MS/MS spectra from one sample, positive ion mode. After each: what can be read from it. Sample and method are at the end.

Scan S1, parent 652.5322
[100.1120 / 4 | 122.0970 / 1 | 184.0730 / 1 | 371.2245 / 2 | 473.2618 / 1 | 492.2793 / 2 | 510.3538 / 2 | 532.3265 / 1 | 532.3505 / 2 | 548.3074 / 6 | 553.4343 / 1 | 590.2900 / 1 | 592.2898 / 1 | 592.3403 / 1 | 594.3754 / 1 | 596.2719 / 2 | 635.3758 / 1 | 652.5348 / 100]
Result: Fragments with one fitting formula: 122.0970 C8H12N+, 100.1120 C6H14N+. RT 2.0 min.

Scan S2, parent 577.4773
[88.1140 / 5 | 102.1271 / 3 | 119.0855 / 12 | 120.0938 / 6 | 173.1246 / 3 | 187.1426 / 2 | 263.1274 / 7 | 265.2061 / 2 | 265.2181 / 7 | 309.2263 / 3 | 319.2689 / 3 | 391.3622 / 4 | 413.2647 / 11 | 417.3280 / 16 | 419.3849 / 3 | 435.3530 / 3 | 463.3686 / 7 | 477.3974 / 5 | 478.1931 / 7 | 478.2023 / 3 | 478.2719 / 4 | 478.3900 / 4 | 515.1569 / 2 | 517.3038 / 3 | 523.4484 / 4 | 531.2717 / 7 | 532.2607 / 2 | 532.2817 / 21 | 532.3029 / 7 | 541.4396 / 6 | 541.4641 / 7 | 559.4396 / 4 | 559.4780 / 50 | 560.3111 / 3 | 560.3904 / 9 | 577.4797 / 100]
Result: Fragments with one fitting formula: 119.0855 C9H11+, 102.1271 C6H16N+. RT 3.4 min.

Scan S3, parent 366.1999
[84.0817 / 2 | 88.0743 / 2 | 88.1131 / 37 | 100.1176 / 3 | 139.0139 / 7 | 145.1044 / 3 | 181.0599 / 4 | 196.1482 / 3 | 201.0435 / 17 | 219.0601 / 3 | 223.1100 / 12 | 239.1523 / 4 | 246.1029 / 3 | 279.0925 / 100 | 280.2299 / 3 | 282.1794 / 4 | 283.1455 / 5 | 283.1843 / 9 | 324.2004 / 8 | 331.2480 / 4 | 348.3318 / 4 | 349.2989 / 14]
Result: Fragments with one fitting formula: 139.0139 C5H3N2O3+, 88.1131 C5H14N+. RT 3.5 min.

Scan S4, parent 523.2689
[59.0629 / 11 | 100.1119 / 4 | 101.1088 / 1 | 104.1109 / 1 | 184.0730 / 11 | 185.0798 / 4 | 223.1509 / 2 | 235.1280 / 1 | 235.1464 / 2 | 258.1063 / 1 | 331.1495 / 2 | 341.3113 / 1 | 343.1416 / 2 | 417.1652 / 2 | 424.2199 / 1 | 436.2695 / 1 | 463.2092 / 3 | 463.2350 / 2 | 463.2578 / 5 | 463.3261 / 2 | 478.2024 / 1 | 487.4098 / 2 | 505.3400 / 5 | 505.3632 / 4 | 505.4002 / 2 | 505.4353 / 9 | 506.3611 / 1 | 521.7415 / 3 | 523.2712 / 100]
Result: Best ion formula, uncertain: C23H45N2O7P2+. Another ion of the same compound would help confirm this. RT 2.3 min.

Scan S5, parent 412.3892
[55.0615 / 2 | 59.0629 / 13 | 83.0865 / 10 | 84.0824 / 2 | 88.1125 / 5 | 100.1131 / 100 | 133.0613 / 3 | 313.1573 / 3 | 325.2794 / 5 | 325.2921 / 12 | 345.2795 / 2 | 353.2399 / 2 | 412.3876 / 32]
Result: Tentative formulas, best first: C24H50N3O2+, score 0.28. Fragments with one fitting formula: 100.1131 C6H14N+, 83.0865 C6H11+. RT 2.0 min.

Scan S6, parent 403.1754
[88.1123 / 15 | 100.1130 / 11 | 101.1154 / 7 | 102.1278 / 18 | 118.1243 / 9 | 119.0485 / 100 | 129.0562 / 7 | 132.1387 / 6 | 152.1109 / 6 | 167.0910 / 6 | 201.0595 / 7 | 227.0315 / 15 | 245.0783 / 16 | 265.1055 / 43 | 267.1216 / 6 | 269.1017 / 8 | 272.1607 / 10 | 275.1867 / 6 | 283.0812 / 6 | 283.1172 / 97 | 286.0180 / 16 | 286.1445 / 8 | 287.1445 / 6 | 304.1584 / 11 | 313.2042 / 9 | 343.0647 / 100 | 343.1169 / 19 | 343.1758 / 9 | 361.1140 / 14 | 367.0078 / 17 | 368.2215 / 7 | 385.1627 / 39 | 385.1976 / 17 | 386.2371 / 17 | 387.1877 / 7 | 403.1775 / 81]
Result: Fragments with one fitting formula: 132.1387 C7H18NO+, 102.1278 C6H16N+, 100.1130 C6H14N+, 88.1123 C5H14N+. RT 0.5 min.

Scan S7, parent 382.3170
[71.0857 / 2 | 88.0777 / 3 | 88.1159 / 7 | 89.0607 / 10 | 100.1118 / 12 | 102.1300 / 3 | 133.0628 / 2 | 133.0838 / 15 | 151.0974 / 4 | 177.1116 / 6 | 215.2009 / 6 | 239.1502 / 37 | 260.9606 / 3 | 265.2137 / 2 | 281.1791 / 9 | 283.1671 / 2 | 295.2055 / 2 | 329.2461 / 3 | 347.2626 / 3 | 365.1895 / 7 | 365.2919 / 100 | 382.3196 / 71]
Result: C19H44NO6+; most likely C19H40O6 as [M+NH4]+. No structure assigned. Likely class: Organooxygen compounds. A better scan would help confirm this. RT 0.9 min.
Structure candidates for C19H40O6 [M+NH4]+, most likely first: CC(C)CCCCCCOCCOCCOCCOCCOCCO, p=8%; 3,6,9,12,15-Pentaoxatetracosan-1-ol, CCCCCCCCCOCCOCCOCCOCCOCCO, p=5%; CCC(C)CCCCCOCCOCCOCCOCCOCCO, p=5%; something else, p=82%
Peaks: 89.0607: C4H9O2+; 151.0974: C6H15O4+; 177.1116: C8H17O4+; 239.1502: C10H23O6+; 365.2919: C19H41O6+; 382.3196: precursor

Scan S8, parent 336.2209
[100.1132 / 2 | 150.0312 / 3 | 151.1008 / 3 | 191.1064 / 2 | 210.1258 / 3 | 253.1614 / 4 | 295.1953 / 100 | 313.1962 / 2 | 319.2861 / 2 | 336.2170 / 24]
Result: Tentative formulas, best first: C16H34NO4S+, score 0.09. RT 2.2 min.

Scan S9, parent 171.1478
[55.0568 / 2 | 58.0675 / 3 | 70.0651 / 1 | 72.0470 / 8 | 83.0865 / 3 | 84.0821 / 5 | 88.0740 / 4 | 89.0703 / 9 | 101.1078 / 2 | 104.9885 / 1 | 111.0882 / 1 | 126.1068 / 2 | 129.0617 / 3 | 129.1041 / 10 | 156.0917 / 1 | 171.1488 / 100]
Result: Fragments with one fitting formula: 101.1078 C5H13N2+, 89.0703 C3H9N2O+, 70.0651 C4H8N+. RT 2.9 min.

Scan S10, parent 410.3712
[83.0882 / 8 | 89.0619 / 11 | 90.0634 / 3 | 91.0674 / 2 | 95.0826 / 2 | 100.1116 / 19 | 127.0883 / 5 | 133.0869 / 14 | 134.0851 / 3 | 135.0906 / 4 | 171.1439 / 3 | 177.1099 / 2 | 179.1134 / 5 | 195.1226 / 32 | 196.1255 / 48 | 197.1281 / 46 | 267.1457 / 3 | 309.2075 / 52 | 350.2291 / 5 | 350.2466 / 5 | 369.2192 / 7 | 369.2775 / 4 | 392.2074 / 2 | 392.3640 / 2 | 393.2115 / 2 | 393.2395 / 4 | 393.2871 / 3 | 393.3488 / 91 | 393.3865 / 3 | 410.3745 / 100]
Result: Fragments with one fitting formula: 133.0869 C6H13O3+, 100.1116 C6H14N+. Often a marker: 133.0869 (polyethylene glycol unit); isomers are possible. RT 2.6 min.

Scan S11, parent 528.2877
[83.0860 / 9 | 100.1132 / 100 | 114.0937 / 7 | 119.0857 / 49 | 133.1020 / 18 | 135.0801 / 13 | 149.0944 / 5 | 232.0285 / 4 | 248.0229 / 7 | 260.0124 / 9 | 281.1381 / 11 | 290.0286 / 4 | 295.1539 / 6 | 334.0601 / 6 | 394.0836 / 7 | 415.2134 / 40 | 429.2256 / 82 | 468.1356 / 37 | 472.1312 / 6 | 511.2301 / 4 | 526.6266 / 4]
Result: Fragments with one fitting formula: 133.1020 C10H13+, 119.0857 C9H11+, 100.1132 C6H14N+, 83.0860 C6H11+. RT 0.8 min.

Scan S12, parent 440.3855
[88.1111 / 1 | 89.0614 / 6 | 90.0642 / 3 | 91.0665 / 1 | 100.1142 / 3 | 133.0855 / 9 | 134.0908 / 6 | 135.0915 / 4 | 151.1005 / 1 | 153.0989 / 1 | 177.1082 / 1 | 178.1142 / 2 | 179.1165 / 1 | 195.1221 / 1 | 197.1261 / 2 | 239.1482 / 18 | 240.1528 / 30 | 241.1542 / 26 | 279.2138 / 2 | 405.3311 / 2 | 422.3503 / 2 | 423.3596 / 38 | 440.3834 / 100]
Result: Losses from the precursor: NH3 to 423.3596. Fragments with one fitting formula: 135.0915 C8H11N2+. RT 2.1 min.

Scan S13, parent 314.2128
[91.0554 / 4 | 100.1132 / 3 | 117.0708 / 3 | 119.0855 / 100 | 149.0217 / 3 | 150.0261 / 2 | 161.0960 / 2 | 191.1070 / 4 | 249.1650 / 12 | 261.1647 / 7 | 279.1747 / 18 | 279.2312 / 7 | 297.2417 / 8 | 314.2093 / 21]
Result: C20H28NO2+; most likely C20H24O2 as [M+NH4]+. No structure assigned. RT 1.3 min.
Peaks: 91.0554: C7H7+; 119.0855: C9H11+; 191.1070: C12H15O2+; 249.1650: C19H21+; 261.1647: C20H21+; 279.1747: C20H23O+; 314.2093: precursor

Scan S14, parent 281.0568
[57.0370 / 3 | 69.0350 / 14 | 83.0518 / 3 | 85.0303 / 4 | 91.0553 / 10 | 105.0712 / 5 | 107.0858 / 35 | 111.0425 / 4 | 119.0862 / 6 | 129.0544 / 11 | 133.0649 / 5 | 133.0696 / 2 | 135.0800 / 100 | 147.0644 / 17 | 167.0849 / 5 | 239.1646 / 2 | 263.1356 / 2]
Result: Best ion formula, uncertain: C18H10NaO2+. Another ion of the same compound would help confirm this. RT 0.4 min.

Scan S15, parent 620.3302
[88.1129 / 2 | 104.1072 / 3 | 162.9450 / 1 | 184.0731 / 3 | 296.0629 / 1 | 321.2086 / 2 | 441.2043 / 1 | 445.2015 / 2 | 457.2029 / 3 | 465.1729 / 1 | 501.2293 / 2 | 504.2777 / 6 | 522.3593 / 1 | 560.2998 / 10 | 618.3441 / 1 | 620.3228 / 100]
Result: Fragments with one fitting formula: 104.1072 C5H14NO+, 88.1129 C5H14N+. Often a marker: 104.1072 (choline); isomers are possible. RT 1.7 min.

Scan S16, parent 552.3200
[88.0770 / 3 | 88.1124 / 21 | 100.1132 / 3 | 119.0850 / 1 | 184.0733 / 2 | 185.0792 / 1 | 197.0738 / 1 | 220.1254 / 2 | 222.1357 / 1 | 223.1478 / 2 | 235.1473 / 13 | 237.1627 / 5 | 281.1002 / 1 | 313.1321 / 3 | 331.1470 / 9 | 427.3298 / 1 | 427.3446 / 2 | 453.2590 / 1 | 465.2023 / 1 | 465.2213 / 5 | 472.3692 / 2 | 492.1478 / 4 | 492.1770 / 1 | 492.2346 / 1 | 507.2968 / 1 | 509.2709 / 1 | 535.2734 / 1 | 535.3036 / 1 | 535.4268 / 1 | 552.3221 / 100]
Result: Fragments with one fitting formula: 119.0850 C9H11+, 100.1132 C6H14N+, 88.1124 C5H14N+. RT 1.8 min.

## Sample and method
Organism: Homo sapiens
Treatment: peak exercise
Method: reversed-phase LC-MS, positive mode, QTOF
Material: plasma
Clinical group: scleroderma with PAH
Dataset: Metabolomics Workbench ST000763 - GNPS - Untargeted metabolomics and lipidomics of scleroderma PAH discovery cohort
